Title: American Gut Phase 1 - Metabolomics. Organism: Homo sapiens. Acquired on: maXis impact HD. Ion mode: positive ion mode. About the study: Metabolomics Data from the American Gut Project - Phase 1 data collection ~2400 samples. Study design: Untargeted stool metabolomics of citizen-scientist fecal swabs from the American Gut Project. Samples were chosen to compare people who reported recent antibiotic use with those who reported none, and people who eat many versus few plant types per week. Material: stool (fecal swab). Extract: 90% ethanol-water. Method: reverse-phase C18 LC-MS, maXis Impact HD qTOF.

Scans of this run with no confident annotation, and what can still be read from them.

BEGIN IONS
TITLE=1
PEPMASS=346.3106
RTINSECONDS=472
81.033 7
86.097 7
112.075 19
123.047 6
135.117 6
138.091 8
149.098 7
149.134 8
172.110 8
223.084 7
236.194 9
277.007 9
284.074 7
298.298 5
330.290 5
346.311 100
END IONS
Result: Best ion formula, uncertain: C23H40NO+. A better scan would help confirm this.

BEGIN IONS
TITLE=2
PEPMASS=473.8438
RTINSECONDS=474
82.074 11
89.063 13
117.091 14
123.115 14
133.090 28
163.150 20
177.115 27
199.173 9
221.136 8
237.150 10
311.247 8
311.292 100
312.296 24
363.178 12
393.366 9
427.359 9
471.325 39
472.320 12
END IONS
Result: Low-mass fragments fit 117.091 C6H13O2+. No confident formula. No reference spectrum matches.

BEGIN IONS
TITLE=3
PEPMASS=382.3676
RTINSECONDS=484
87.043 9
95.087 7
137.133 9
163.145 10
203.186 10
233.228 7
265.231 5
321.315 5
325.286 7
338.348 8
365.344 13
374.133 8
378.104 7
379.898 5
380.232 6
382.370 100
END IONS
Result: Best ion formula, uncertain: C24H48NO2+. A better scan would help confirm this.

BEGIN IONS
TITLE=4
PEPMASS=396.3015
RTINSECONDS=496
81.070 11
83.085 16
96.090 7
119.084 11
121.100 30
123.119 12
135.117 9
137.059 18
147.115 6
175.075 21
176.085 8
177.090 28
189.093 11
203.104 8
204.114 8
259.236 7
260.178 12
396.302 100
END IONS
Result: Low-mass fragments fit 135.117 C10H15+, 121.100 C9H13+, 83.085 C6H11+, 81.070 C6H9+. No confident formula. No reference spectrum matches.

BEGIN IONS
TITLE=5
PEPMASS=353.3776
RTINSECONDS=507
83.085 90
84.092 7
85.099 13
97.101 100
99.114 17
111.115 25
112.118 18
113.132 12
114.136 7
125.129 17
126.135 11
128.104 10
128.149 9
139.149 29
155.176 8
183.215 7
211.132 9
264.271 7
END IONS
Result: Best ion formula, uncertain: C24H49O+.
Peaks:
83.085 = C6H11+
97.101 = C7H13+
113.132 = C8H17+
139.149 = C10H19+

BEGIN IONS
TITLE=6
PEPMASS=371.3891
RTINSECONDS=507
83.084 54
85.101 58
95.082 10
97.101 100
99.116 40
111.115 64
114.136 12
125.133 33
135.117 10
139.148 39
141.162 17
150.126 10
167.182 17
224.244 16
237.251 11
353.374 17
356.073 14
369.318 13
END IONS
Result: Best ion formula, uncertain: C24H51O2+. This ion alone may not settle the call.

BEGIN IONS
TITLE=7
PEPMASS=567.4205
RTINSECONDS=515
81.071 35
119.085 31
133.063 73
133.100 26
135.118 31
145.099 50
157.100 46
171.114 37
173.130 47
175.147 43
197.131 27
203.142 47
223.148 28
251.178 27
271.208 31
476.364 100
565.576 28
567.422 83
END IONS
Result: Ion formula C40H55O2+; adduct and structure open.

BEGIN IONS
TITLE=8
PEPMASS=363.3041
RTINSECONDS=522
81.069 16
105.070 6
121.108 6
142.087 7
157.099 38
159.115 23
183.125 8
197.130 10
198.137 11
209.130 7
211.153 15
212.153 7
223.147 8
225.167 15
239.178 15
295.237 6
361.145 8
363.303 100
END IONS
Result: Low-mass fragments fit 142.087 C7H12NO2+, 105.070 C8H9+. No confident formula. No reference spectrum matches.
